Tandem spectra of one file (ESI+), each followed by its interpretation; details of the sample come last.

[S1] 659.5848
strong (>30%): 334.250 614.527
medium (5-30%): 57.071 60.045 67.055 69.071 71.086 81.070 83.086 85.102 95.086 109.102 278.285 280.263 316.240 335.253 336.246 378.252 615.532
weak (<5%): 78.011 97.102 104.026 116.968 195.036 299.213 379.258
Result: Small ions: 109.102 C8H13+, 95.086 C7H11+, 85.102 C6H13+, 83.086 C6H11+, 81.070 C6H9+, 71.086 C5H11+. Retention 16.3 min.

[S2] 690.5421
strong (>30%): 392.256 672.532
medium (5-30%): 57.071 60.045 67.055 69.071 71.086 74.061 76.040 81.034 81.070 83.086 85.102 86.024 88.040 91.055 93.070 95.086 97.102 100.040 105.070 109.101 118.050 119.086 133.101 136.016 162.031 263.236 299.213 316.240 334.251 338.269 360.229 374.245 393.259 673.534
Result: Small ions: 133.101 C10H13+, 119.086 C9H11+, 118.050 C4H8NO3+, 109.101 C8H13+, 105.070 C8H9+, 100.040 C4H6NO2+, 97.102 C7H13+, 95.086 C7H11+, 93.070 C7H9+, 91.055 C7H7+, 88.040 C3H6NO2+, 86.024 C3H4NO2+, 85.102 C6H13+, 83.086 C6H11+, 81.070 C6H9+, 81.034 C5H5O+, 76.040 C2H6NO2+, 74.061 C3H8NO+, 71.086 C5H11+, 69.071 C5H9+, 67.055 C5H7+. Candidate ion formulas, none certain: C40H72N3O6+ (score 0.10, explains 92%). Retention 16.3 min.

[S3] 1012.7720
strong (>30%): 282.279 [C18H36NO+] 308.294
medium (5-30%): 283.282 304.263 [C20H34NO+] 306.279 [C20H36NO+]
weak (<5%): 79.055 81.071 91.055 93.070 95.086 98.060 109.101 307.280 309.297 633.525
Result: Ion formula probably C61H107NO8P+. This ion alone may not settle the call. Retention 16.3 min.

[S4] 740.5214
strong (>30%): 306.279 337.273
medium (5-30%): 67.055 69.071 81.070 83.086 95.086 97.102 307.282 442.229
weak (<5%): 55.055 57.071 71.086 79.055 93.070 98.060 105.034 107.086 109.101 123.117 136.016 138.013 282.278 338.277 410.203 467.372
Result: Composition C41H75NO8P+; not identified further. A better scan would help confirm this. Retention 16.3 min.

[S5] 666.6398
strong (>30%): 60.045 [C2H6NO+] 264.268 [C18H34N+] 282.279 300.289 [C18H38NO2+] 648.628 666.638 [C42H84NO4+ (precursor)]
medium (5-30%): 55.055 [C4H7+] 56.050 [C3H6N+] 57.071 [C4H9+] 67.055 [C5H7+] 69.071 [C5H9+] 71.086 [C5H11+] 74.061 [C3H8NO+] 79.055 [C6H7+] 81.070 [C6H9+] 82.066 [C5H8N+] 83.086 [C6H11+] 85.102 [C6H13+] 86.061 [C4H8NO+] 93.070 [C7H9+] 95.086 [C7H11+] 97.101 [C7H13+] 109.102 [C8H13+] 111.117 [C8H15+] 121.101 [C9H13+] 123.117 [C9H15+] 135.117 [C10H15+] 252.267 265.252 265.275 270.279 [C17H36NO+] 318.299 630.616 647.614 649.631
weak (<5%): 283.284
Result: A weak lead: Cer 42:1;O3, C42H83NO4, [M+H]+. Retention 16.3 min.

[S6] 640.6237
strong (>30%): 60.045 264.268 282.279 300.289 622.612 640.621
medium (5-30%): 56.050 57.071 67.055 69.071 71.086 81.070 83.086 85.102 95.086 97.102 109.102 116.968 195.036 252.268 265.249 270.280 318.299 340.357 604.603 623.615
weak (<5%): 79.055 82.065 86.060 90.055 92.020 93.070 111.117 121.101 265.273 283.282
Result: Neutral losses: 2 H2O to 604.603. Small ions: 109.102 C8H13+, 97.102 C7H13+, 95.086 C7H11+, 85.102 C6H13+, 83.086 C6H11+, 81.070 C6H9+, 71.086 C5H11+, 69.071 C5H9+, 67.055 C5H7+. Retention 16.4 min.

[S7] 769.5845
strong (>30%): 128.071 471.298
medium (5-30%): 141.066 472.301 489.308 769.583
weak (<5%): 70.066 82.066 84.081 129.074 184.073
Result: Small ions: 141.066 C6H9N2O2+, 128.071 C6H10NO2+. Retention 16.4 min.

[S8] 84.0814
strong (>30%): 55.055 [C4H7+]
medium (5-30%): 53.003 56.058 84.081 [C5H10N+ (precursor)]
weak (<5%): 52.055 56.961
Result: Ion formula probably C5H10N+. Retention 16.4 min.

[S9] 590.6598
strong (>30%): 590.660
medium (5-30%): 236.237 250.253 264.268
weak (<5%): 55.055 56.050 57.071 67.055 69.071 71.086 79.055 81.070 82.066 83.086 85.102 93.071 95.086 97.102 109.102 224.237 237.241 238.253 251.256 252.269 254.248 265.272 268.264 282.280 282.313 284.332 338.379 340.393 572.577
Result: Small ions: 109.102 C8H13+, 97.102 C7H13+, 95.086 C7H11+, 93.071 C7H9+, 85.102 C6H13+, 83.086 C6H11+, 82.066 C5H8N+, 81.070 C6H9+, 79.055 C6H7+, 71.086 C5H11+, 67.055 C5H7+. Retention 16.4 min.

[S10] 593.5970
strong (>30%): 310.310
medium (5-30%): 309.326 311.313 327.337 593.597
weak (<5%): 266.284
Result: Composition C38H77N2O2+; not identified further. Retention 16.4 min.

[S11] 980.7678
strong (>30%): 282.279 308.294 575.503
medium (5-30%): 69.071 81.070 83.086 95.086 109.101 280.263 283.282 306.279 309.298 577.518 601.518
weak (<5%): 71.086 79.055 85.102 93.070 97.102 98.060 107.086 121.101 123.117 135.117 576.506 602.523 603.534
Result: Small ions: 109.101 C8H13+, 95.086 C7H11+, 83.086 C6H11+, 81.070 C6H9+, 69.071 C5H9+. Retention 16.4 min.

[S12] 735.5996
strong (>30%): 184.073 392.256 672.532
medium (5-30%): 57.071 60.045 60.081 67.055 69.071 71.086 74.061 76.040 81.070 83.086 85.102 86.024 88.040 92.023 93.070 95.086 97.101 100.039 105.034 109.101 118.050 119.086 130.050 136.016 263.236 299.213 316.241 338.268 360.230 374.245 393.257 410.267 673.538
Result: Small ions: 130.050 C5H8NO3+, 119.086 C9H11+, 118.050 C4H8NO3+, 109.101 C8H13+, 100.039 C4H6NO2+, 97.101 C7H13+, 95.086 C7H11+, 93.070 C7H9+, 88.040 C3H6NO2+, 86.024 C3H4NO2+, 85.102 C6H13+, 83.086 C6H11+, 81.070 C6H9+, 76.040 C2H6NO2+, 74.061 C3H8NO+, 69.071 C5H9+, 67.055 C5H7+, 60.081 C3H10N+, 60.045 C2H6NO+. Retention 16.4 min.

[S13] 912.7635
strong (>30%): 67.055 [C5H7+] 79.055 [C6H7+] 81.070 [C6H9+] 93.070 [C7H9+] 95.086 [C7H11+] 109.101 [C8H13+] 597.487 877.726
medium (5-30%): 69.071 [C5H9+] 83.086 [C6H11+] 91.055 [C7H7+] 92.023 97.102 [C7H13+] 105.070 [C8H9+] 107.086 [C8H11+] 119.086 [C9H11+] 121.101 [C9H13+] 123.117 [C9H15+] 131.086 [C10H11+] 133.101 [C10H13+] 135.117 [C10H15+] 137.132 [C10H17+] 145.101 [C11H13+] 147.116 [C11H15+] 149.132 [C11H17+] 159.117 [C12H15+] 161.132 [C12H17+] 163.148 [C12H19+] 173.132 [C13H17+] 243.211 [C18H27+] 261.220 337.273 598.489 599.502 614.487 878.733
Result: Ion formula probably C57H102NO7+. Retention 16.4 min.

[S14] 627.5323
strong (>30%): 57.071 [C4H9+] 67.055 [C5H7+] 71.086 [C5H11+] 81.070 [C6H9+] 91.055 [C7H7+] 95.086 [C7H11+] 341.305 590.661 627.533 [C41H71O4+ (precursor)]
medium (5-30%): 55.055 [C4H7+] 69.070 [C5H9+] 73.029 [C3H5O2+] 79.055 [C6H7+] 83.086 [C6H11+] 85.102 [C6H13+] 92.022 93.070 [C7H9+] 97.101 [C7H13+] 105.070 [C8H9+] 107.086 [C8H11+] 109.101 [C8H13+] 117.070 [C9H9+] 119.086 [C9H11+] 121.101 [C9H13+] 133.101 [C10H13+] 147.117 [C11H15+] 203.179 [C15H23+] 298.311 591.659
weak (<5%): 95.049 [C6H7O+] 111.116 [C8H15+] 123.116 [C9H15+] 129.070 [C10H9+] 131.085 [C10H11+] 143.085 596.518
Result: Ion formula probably C41H71O4+. Retention 16.4 min.

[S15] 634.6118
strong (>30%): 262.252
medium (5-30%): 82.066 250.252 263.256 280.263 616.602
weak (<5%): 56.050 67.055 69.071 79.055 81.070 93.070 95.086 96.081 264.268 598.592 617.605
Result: Composition C41H80NO3+; not identified further. Retention 16.4 min.

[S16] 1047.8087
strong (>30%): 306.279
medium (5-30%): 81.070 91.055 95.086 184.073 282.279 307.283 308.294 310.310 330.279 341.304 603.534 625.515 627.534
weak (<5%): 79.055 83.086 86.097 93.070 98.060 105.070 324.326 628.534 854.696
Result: Ion formula probably C61H112N2O9P+. This ion alone may not settle the call. Retention 16.4 min.

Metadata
Organism or sample type: Homo sapiens
Instrument: Q-Exactive MS
Study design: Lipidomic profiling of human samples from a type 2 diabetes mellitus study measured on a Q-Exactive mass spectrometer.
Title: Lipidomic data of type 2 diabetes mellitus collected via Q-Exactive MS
